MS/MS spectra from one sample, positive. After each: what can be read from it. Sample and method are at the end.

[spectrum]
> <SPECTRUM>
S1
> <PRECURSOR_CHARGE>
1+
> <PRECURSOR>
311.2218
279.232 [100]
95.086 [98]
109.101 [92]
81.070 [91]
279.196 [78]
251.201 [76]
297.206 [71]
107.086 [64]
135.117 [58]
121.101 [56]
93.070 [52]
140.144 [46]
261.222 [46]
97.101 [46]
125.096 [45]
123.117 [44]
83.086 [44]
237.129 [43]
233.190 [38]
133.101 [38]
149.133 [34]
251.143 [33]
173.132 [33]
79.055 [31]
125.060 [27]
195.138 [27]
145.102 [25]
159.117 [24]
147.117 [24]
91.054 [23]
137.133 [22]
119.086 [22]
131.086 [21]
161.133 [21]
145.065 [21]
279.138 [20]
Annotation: The ion is C18H31O4+. (p = 0.99). Eluted at 622 s.

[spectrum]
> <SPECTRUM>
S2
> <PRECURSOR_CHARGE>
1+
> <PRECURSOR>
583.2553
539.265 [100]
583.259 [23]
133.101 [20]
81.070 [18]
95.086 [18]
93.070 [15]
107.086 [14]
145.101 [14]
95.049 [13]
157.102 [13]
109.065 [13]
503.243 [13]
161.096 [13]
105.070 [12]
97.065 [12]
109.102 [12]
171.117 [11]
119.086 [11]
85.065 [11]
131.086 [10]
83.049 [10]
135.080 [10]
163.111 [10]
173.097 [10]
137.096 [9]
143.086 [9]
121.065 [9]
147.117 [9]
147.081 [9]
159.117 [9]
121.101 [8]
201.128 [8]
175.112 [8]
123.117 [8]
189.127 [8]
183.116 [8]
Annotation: Candidate ion formulas, none certain: C32H39O10+ (100% of fragment height). Neutral losses: CO2 to 539.265. Fragments with one fitting formula: 133.101 C10H13+, 107.086 C8H11+, 95.086 C7H11+, 93.070 C7H9+, 81.070 C6H9+. Eluted at 624 s.

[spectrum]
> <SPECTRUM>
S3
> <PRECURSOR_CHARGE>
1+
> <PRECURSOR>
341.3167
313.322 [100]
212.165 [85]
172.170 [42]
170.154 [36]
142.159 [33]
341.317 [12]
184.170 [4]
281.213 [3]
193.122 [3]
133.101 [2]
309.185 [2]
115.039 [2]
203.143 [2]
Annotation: Ion C20H41N2O2+, likely [M+H]+ of C20H40N2O2; structure open. (p = 0.78). Eluted at 629 s.

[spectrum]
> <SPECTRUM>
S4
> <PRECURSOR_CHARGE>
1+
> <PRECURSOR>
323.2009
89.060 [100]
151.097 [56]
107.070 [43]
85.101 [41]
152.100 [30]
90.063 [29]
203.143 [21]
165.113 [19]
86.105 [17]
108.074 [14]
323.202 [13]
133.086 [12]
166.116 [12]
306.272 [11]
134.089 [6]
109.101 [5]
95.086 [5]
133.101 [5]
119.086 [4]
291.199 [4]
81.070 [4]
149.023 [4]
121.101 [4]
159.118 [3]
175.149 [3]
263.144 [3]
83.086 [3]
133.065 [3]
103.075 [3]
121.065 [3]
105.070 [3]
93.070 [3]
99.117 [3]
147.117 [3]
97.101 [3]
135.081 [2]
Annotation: Best ion formula, uncertain: C22H27O2+. This scan alone may not settle the call. Some main peaks are unassigned, so the spectrum may be mixed. Eluted at 631 s.

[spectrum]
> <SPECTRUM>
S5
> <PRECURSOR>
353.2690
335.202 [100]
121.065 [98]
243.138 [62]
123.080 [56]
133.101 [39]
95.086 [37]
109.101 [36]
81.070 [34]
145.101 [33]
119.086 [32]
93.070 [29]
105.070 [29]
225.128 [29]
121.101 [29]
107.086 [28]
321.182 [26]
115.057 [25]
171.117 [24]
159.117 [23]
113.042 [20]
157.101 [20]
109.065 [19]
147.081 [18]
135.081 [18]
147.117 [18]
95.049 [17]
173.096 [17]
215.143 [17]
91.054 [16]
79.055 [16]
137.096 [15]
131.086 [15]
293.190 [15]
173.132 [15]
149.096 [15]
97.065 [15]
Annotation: Peaks explained: 133.101 C10H13+, 123.080 C8H11O+, 121.065 C8H9O+. Best ion formula, uncertain: C21H37O4+. (p = 0.57). Eluted at 640 s.

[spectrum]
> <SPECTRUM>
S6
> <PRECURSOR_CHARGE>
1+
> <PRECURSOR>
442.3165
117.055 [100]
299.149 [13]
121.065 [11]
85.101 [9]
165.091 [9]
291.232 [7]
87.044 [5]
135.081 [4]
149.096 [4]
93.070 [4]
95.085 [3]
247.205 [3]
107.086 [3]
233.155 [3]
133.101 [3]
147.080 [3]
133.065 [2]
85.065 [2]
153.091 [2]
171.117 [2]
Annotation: [M+NH4]+ of C24H40O6; a weak lead is CCCCCCCCCc1ccc(OCCOCCOCCOCC(=O)OC)cc1 or something close to it. Class: Phenol ethers. (p = 0.52). Eluted at 653 s.
Possible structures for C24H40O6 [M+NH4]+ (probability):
  CCCCCCCCCc1ccc(OCCOCCOCCOCC(=O)OC)cc1 (43%)
  CCCCCCC(C)(C)c1ccc(OCCOCCOCCOCC(=O)OC)cc1 (in silico) (4%)
  something else (53%)

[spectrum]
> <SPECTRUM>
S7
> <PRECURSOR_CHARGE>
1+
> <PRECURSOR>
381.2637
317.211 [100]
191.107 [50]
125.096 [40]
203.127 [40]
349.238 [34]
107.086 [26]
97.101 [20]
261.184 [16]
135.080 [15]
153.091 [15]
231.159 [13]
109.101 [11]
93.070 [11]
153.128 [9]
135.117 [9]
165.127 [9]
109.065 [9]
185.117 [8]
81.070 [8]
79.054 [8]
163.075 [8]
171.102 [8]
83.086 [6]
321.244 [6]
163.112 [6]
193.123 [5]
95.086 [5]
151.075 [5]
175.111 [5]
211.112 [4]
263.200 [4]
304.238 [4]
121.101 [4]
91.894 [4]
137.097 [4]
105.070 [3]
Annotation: Fragments: 317.211 C20H29O3+, 191.107 C12H15O2+. Ion C22H37O5+, likely [M+H]+ of C22H36O5; structure open. (p = 0.87). Eluted at 655 s.

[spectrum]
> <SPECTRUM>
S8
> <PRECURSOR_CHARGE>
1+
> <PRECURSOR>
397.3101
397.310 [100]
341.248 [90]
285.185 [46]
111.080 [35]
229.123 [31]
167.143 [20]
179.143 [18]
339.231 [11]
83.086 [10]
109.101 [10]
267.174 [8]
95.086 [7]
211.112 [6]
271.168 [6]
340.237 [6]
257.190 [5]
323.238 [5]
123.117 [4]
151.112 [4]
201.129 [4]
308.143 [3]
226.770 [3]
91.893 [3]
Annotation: Fragments: 341.248 C23H33O2+, 285.185 C19H25O2+, 229.123 C15H17O2+, 179.143 C12H19O+, 167.143 C11H19O+, 111.080 C7H11O+. Best ion formula, uncertain: C27H41O2+. (p = 0.85). Eluted at 704 s.

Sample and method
Source given for the study: Ocean Environmental Samples
Mass spectrometer: Q Exactive
Sample metadata: method: Q Exactive LC-MS
Title: 220420 PlumesBlooms EnvMetabOrbi
Keywords: Ocean
MassIVE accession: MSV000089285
